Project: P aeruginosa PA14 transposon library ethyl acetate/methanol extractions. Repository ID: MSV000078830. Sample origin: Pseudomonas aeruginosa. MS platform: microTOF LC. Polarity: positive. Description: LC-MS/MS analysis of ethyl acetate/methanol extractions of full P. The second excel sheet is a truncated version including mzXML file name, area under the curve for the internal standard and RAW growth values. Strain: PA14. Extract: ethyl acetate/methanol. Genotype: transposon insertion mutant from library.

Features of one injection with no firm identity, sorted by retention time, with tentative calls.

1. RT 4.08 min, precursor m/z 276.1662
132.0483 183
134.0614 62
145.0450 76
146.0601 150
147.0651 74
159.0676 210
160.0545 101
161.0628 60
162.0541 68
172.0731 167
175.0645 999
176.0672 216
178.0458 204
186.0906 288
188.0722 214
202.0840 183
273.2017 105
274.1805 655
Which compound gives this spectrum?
Reads as calcium adduct ion (CaC15H26NO+). This scan alone may not settle the call. Estimated probability 0.72.

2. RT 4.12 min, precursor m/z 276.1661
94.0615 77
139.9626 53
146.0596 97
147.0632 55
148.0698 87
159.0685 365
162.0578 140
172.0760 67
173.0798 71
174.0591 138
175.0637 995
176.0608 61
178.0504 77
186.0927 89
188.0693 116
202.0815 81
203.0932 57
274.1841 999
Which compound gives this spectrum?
Reads as calcium adduct ion (CaC15H26NO+). This scan alone may not settle the call. Estimated probability 0.70.

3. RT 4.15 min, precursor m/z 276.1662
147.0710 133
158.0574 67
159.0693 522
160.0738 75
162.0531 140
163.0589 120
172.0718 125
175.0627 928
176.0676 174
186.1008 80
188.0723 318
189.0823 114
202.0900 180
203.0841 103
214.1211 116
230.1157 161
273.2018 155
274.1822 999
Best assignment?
Reads as calcium adduct ion (CaC15H26NO+). This scan alone may not settle the call. Estimated probability 0.67.
